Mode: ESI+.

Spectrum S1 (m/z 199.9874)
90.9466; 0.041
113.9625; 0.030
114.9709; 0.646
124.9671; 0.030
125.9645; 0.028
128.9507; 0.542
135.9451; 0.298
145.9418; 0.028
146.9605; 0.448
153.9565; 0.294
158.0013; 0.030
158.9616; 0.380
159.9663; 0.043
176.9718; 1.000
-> Likely inorganic or metal-containing ion. Elutes at 622 s.

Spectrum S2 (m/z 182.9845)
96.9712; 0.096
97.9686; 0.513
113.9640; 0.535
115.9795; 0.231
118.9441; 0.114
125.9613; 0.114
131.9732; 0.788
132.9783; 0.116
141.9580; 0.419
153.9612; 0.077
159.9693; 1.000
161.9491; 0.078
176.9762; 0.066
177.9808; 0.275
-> Likely inorganic or metal-containing ion. Elutes at 624 s.

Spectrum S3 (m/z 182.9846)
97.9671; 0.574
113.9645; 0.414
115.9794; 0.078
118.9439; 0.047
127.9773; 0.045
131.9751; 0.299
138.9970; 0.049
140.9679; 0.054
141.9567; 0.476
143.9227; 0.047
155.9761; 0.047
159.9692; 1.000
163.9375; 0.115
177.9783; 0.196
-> Likely inorganic or metal-containing ion. Elutes at 625 s.

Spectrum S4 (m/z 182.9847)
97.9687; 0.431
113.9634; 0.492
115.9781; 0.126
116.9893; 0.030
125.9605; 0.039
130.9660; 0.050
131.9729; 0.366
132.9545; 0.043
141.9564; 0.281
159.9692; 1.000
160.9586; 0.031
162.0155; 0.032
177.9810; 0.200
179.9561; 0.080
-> Likely inorganic or metal-containing ion. Elutes at 625 s.

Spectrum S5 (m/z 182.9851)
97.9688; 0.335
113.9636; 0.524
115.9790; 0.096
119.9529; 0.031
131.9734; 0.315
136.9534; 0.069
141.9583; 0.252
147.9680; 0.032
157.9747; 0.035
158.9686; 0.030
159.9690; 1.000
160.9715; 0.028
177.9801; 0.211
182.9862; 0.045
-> Likely inorganic or metal-containing ion. Elutes at 626 s.

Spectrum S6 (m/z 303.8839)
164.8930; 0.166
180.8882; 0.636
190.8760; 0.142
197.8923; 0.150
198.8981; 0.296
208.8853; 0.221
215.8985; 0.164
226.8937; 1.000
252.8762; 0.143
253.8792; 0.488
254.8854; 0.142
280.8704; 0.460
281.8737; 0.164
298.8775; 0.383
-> Likely inorganic or metal-containing ion. Elutes at 627 s.

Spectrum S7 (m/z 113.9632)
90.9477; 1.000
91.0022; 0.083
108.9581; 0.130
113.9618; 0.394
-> Likely inorganic or metal-containing ion. Elutes at 624 s.

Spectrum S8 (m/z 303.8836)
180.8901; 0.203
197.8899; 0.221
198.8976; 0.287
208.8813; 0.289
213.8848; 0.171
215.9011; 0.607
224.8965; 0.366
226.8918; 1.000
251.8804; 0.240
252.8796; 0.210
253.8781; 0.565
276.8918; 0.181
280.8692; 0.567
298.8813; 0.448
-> Likely inorganic or metal-containing ion. Elutes at 627 s.

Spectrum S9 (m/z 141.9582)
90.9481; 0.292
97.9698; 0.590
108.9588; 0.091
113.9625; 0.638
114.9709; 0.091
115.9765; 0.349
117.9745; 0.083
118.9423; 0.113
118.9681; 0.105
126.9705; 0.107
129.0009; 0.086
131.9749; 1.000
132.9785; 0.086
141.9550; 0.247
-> Likely inorganic or metal-containing ion. Elutes at 628 s.

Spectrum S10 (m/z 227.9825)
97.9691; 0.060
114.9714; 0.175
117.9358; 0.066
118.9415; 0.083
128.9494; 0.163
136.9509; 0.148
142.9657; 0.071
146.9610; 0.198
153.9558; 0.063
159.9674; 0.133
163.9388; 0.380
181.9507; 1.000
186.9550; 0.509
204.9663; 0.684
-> Likely inorganic or metal-containing ion. Elutes at 623 s.

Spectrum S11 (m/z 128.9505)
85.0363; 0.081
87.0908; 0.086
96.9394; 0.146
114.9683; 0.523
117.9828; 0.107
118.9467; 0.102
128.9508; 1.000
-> Ion formula probably C2H3Cl2O2+. This scan alone may not settle the call. Elutes at 624 s.

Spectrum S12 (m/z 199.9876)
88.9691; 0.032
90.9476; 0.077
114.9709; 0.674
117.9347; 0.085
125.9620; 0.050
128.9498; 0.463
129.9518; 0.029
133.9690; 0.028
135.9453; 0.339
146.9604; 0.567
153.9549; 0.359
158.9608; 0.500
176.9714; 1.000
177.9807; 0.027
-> Likely inorganic or metal-containing ion. Elutes at 623 s.

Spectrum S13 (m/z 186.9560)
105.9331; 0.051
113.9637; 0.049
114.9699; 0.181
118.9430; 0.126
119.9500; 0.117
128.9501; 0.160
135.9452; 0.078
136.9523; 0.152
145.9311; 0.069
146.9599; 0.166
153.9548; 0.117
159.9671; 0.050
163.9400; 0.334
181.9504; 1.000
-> Likely inorganic or metal-containing ion. Elutes at 622 s.

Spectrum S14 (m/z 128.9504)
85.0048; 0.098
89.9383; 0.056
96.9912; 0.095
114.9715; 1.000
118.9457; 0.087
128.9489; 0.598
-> Probably not a sample metabolite as such: iron adduct ion, FeC2H3NO2+. Elutes at 626 s.

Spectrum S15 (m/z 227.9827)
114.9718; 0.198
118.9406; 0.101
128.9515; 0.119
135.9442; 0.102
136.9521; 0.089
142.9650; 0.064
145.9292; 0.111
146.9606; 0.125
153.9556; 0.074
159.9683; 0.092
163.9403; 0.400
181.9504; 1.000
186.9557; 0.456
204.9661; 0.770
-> Likely inorganic or metal-containing ion. Elutes at 624 s.

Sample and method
Source: Homo sapiens
MS platform: maXis
Run details: treatment: diet with fewer than 10 types of plants; method: maXis QTOF LC-MS
Dataset: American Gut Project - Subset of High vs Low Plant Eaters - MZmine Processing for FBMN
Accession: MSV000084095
